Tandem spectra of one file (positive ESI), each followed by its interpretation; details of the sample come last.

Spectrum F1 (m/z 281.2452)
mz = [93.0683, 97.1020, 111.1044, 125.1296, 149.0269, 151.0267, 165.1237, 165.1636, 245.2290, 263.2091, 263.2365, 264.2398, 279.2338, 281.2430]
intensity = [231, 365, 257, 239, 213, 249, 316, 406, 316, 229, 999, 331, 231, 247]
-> Ion formula probably C18H33O2+. Much of the strong signal is not assigned to this ion. Eluted at 6.3 min.

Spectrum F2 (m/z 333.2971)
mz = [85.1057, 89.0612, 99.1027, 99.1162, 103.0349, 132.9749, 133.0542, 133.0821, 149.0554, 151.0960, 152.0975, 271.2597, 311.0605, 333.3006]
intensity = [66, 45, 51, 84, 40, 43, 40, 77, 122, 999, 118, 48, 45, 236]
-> Ion formula probably C19H41O4+. Eluted at 6.6 min.
Chance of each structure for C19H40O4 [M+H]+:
- 2-[2-(2-tridecoxyethoxy)ethoxy]ethanol, CCCCCCCCCCCCCOCCOCCOCCO: 0.45
- something else: 0.55
Peaks:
- 99.1162 C7H15+
- 151.0960 C6H15O4+
- 333.3006 C19H41O4+ (precursor)

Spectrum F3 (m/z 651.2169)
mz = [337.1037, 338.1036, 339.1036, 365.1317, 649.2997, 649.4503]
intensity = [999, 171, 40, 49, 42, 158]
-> Ion formula probably C36H36NaO10+. Eluted at 6.4 min.

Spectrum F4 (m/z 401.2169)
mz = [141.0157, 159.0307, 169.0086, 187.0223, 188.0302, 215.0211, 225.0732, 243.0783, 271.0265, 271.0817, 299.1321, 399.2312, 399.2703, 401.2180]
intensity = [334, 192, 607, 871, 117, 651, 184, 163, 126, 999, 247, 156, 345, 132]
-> Ion formula probably C20H33O8+. Much of the strong signal is not assigned to this ion. Eluted at 6.3 min.

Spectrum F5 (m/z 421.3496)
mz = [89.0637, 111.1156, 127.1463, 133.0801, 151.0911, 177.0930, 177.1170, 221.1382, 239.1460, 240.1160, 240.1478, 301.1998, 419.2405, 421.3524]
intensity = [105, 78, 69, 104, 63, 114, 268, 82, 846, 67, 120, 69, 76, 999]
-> C23H49O6+; most likely C23H48O6 as [M+H]+. No structure assigned. This scan alone may not settle the call. Eluted at 6.6 min.
Chance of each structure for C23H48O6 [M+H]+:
- 2-[2-[2-[2-(2-tridecoxyethoxy)ethoxy]ethoxy]ethoxy]ethanol, CCCCCCCCCCCCCOCCOCCOCCOCCOCCO: 0.30
- CCCCCCCOCCOCCOCCOCCOCCOCCCCCC: 0.06
- CCCCCCCCOCCOCCOCCOCCOCCOCCCCC: 0.04
- something else: 0.60
Peaks:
- 111.1156 C8H15+
- 127.1463 C9H19+
- 239.1460 C10H23O6+
- 421.3524 C23H49O6+ (precursor)

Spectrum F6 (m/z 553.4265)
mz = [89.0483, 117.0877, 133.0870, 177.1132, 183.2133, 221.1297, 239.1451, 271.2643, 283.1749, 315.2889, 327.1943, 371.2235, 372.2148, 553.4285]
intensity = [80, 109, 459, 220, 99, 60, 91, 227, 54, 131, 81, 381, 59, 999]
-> Ion formula probably C29H61O9+. This scan alone may not settle the call. Eluted at 6.7 min.
Peaks:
- 133.0870 C6H13O3+
- 177.1132 C8H17O4+
- 239.1451 C17H19O+
- 271.2643 C17H35O2+
- 283.1749 C12H27O7+
- 315.2889 C19H39O3+
- 371.2235 C16H35O9+
- 553.4285 C29H61O9+ (precursor)

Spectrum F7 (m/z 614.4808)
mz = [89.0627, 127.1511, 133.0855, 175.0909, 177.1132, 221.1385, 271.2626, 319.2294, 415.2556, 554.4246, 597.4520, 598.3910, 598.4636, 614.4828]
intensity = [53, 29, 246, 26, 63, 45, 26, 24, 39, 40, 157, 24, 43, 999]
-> Ion formula probably C31H68NO10+. Eluted at 6.6 min.
Chance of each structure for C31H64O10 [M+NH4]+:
- CCCCCCCCCCCCCOCCOCCOCCOCCOCCOCCOCCOCCOCCO: 0.27
- something else: 0.73
Peaks:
- 133.0855 C6H13O3+
- 177.1132 C8H17O4+
- 221.1385 C10H21O5+
- 271.2626 C17H35O2+
- 415.2556 C18H39O10+
- 554.4246 C28H60NO9+ loss of C3H8O
- 597.4520 C31H65O10+ loss of NH3
- 614.4828 C31H68NO10+ (precursor)

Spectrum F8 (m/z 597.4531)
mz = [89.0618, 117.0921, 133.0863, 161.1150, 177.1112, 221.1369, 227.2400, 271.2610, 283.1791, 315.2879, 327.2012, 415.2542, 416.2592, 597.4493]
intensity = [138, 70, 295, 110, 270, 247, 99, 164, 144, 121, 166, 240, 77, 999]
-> Ion formula probably C31H65O10+. Class: Organooxygen compounds. Eluted at 6.6 min.
Chance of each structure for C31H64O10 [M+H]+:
- CCCCCCCCCCCCCOCCOCCOCCOCCOCCOCCOCCOCCOCCO: 0.19
- CCCCCCCC(CCCCC)OCCOCCOCCOCCOCCOCCOCCOCCOCCO: 0.11
- something else: 0.70
Peaks:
- 117.0921 C6H13O2+
- 133.0863 C6H13O3+
- 177.1112 C8H17O4+
- 221.1369 C10H21O5+
- 271.2610 C17H35O2+
- 315.2879 C19H39O3+
- 327.2012 C14H31O8+
- 415.2542 C18H39O10+

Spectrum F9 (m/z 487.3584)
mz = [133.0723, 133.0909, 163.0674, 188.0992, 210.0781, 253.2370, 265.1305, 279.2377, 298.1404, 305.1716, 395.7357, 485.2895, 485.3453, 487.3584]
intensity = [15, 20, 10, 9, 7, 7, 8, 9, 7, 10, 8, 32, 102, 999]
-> Ion formula probably C25H52NaO7+. Another ion of the same compound would help confirm this. Eluted at 6.5 min.

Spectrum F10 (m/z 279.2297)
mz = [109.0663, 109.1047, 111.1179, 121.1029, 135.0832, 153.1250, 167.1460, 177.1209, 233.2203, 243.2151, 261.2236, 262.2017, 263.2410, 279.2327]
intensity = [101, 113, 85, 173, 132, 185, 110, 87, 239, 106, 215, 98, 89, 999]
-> Composition C18H31O2+; not identified further. This scan alone may not settle the call. Eluted at 6.4 min.

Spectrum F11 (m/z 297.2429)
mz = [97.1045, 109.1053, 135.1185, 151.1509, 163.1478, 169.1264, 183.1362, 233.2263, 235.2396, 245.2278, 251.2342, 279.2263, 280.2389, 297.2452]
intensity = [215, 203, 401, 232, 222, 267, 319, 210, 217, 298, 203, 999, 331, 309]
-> Ion formula probably C18H33O3+. Much of the strong signal is not assigned to this ion. Eluted at 6.5 min.

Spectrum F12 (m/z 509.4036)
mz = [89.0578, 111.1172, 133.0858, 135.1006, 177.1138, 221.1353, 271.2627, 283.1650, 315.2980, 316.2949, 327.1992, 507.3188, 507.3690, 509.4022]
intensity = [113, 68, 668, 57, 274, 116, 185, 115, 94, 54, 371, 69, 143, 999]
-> Ion formula probably C27H57O8+. Eluted at 6.6 min.
Peaks:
- 111.1172 C8H15+
- 135.1006 C6H15O3+
- 271.2627 C17H35O2+
- 327.1992 C14H31O8+
- 509.4022 C27H57O8+ (precursor)

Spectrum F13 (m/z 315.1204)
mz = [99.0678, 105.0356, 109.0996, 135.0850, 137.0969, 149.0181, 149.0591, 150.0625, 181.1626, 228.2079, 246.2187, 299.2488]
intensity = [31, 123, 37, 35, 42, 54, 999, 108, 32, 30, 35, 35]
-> Likely Diethylene glycol dibenzoate, O=C(OCCOCCOC(=O)c1ccccc1)c1ccccc1 (C18H18O5, [M+H]+). This scan alone may not settle the call. Eluted at 6.7 min.
Chance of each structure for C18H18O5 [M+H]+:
- Diethylene glycol dibenzoate, O=C(OCCOCCOC(=O)c1ccccc1)c1ccccc1: 0.84
- something else: 0.16
Peaks:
- 137.0969 C9H13O+
- 149.0591 C9H9O2+ (piece *CCOC(=O)c1ccccc1)

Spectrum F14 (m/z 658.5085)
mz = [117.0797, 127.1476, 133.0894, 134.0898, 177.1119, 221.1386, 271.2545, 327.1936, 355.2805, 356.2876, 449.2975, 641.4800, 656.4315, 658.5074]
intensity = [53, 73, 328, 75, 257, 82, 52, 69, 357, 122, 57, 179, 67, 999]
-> Ion formula probably C33H72NO11+. Eluted at 6.7 min.
Peaks:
- 127.1476 C9H19+
- 177.1119 C8H17O4+
- 221.1386 C10H21O5+
- 327.1936 C21H27O3+
- 355.2805 C21H39O4+
- 641.4800 C33H69O11+ loss of NH3
- 658.5074 C33H72NO11+ (precursor)

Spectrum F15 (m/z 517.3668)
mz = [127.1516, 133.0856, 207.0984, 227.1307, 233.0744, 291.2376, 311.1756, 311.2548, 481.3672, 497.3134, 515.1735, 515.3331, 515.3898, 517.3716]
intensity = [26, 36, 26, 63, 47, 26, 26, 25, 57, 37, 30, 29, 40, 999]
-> Ion formula probably C26H54NaO8+. Another ion of the same compound would help confirm this. Eluted at 6.3 min.

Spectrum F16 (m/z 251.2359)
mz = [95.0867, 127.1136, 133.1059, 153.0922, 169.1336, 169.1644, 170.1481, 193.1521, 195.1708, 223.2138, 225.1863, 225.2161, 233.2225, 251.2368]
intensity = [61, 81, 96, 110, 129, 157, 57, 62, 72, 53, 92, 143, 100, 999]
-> Composition C17H31O+; not identified further. This scan alone may not settle the call. Eluted at 6.4 min.

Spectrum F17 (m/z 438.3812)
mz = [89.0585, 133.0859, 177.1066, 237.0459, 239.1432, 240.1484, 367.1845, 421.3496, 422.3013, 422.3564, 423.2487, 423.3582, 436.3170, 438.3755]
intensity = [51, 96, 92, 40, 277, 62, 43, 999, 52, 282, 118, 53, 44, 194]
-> C23H52NO6+; most likely C23H48O6 as [M+NH4]+. No structure assigned. This scan alone may not settle the call. Eluted at 6.8 min.
Chance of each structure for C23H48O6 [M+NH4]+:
- 2-[2-[2-[2-(2-tridecoxyethoxy)ethoxy]ethoxy]ethoxy]ethanol, CCCCCCCCCCCCCOCCOCCOCCOCCOCCO: 0.10
- CC(C)CCCCCCCCCCOCCOCCOCCOCCOCCO: 0.03
- something else: 0.87
Peaks:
- 421.3496 C23H49O6+ loss of NH3
- 438.3755 C23H52NO6+ (precursor)

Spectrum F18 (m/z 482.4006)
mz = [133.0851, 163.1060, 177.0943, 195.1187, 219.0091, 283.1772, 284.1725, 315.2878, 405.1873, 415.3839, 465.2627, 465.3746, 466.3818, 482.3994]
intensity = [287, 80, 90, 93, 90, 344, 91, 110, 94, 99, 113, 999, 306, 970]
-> C25H56NO7+; most likely C25H52O7 as [M+NH4]+. No structure assigned. Class: Organooxygen compounds. This scan alone may not settle the call. Eluted at 6.7 min.
Chance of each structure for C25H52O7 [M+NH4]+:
- CCCCCCCCCCCCCOCCOCCOCCOCCOCCOCCO: 0.27
- CC(C)CCCCCCCCCCOCCOCCOCCOCCOCCOCCO: 0.12
- something else: 0.61
Peaks:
- 283.1772 C12H27O7+
- 284.1725 C11H26NO7+
- 465.3746 C25H53O7+ loss of NH3
- 482.3994 C25H56NO7+ (precursor)

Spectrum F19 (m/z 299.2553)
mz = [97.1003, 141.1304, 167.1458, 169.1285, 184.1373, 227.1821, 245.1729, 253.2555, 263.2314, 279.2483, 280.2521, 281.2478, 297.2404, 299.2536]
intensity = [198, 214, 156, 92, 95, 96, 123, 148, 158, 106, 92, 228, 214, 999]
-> Losses from the precursor: H2O to 281.2478, HF to 279.2483. Small ions: 97.1003 C7H13+. Eluted at 6.6 min.

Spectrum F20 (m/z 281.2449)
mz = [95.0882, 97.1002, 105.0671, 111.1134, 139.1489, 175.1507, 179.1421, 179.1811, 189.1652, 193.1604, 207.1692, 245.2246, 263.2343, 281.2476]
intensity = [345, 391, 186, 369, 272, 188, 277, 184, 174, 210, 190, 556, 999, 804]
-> A weak lead: FA 18:2, C18H32O2, [M+H]+. Eluted at 6.7 min.
Peaks:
- 97.1002 C7H13+
- 139.1489 C10H19+
- 179.1421 C12H19O+
- 179.1811 C13H23+
- 193.1604 C13H21O+ loss of C5H12O
- 245.2246 C18H29+ loss of 2 H2O
- 263.2343 C18H31O+ loss of H2O
- 281.2476 C18H33O2+ (precursor)

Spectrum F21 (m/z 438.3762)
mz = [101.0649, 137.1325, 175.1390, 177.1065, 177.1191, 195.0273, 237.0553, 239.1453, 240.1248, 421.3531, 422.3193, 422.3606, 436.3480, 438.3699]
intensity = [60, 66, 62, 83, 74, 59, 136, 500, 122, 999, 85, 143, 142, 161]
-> Ion formula probably C23H52NO6+. This scan alone may not settle the call. Eluted at 6.8 min.

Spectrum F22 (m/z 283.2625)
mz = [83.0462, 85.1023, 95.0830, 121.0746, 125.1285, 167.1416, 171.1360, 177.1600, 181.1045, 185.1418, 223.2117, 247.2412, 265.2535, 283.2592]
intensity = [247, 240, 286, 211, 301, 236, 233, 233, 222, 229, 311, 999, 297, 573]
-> Losses from the precursor: H2O to 265.2535, 2 H2O to 247.2412. Small ions: 85.1023 C6H13+. Eluted at 6.5 min.

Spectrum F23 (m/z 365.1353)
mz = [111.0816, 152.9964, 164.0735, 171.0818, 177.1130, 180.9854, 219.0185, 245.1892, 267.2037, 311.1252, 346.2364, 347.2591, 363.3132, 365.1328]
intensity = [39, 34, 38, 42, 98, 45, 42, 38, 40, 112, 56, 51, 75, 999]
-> Composition C20H22NaO5+; not identified further. Another ion of the same compound would help confirm this. Eluted at 6.7 min.

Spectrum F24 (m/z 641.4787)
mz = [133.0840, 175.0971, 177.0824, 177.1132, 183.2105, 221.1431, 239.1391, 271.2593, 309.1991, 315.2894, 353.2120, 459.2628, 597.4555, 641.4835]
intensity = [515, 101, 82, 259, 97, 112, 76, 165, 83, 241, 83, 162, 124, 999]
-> C33H69O11+; most likely C33H68O11 as [M+H]+. No structure assigned. Class: Organooxygen compounds. This scan alone may not settle the call. Eluted at 6.8 min.
Chance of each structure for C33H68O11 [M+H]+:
- C13-Alcohol-10-ethoxylate, CCCCCCCCCCCCCOCCOCCOCCOCCOCCOCCOCCOCCOCCOCCO: 0.16
- CC(C)CCCCCCCCCCOCCOCCOCCOCCOCCOCCOCCOCCOCCOCCO: 0.05
- something else: 0.79
Peaks:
- 133.0840 C6H13O3+
- 175.0971 C8H15O4+
- 177.1132 C8H17O4+
- 183.2105 C13H27+
- 315.2894 C19H39O3+
- 597.4555 C31H65O10+ loss of C2H4O
- 641.4835 C33H69O11+ (precursor)

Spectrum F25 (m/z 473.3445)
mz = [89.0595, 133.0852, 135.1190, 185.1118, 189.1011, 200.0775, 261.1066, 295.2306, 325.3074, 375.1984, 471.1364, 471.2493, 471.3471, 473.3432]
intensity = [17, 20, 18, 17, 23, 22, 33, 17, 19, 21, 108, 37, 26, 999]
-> Ion formula probably C24H50NaO7+. Another ion of the same compound would help confirm this. Eluted at 6.3 min.

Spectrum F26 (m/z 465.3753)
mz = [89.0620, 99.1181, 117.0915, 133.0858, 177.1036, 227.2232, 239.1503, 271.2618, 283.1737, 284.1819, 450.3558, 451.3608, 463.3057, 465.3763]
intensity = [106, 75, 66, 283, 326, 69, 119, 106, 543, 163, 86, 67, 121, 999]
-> Ion formula probably C25H53O7+. Eluted at 6.6 min.
Chance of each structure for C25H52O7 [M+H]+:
- CCCCCCCCCCCCCOCCOCCOCCOCCOCCOCCO: 0.20
- CCCCCCCCC(CCCC)OCCOCCOCCOCCOCCOCCO: 0.06
- CCCCCCC(CCCCC)COCCOCCOCCOCCOCCOCCO: 0.06
- CCCCCCCC(CCCCC)OCCOCCOCCOCCOCCOCCO: 0.06
- CCCCCCCOCCOCCOCCOCCOCCOCCOCCCCCC: 0.04
- something else: 0.58
Peaks:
- 99.1181 C7H15+
- 117.0915 C6H13O2+
- 239.1503 C10H23O6+
- 271.2618 C17H35O2+
- 283.1737 C12H27O7+
- 451.3608 C24H51O7+ loss of CH2
- 465.3763 C25H53O7+ (precursor)

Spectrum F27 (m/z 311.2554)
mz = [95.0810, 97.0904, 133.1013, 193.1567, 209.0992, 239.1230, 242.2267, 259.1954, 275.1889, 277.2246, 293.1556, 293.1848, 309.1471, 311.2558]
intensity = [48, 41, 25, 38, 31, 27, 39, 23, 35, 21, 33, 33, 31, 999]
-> Composition C17H36NaO3+; not identified further. Another ion of the same compound would help confirm this. Eluted at 6.8 min.

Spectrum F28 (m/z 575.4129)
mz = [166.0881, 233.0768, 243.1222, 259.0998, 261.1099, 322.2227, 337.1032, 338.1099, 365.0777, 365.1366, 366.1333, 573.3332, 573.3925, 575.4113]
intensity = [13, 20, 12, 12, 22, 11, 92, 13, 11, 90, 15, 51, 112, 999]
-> Ion formula probably C29H60NaO9+. Another ion of the same compound would help confirm this. Eluted at 6.4 min.

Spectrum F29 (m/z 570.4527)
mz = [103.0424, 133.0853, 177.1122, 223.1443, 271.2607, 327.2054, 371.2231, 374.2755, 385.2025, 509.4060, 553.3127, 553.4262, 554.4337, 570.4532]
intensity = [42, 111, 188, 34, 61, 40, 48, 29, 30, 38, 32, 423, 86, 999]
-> Losses from the precursor: NH3 to 553.4262. Eluted at 6.6 min.

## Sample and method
Source given for the study: environmental samples
Instrument: maXis
Method: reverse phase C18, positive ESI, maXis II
Setting: semi-arid steppe facility
Treatment: cadaver decomposition
Material: soil swab near human cadaver
Title: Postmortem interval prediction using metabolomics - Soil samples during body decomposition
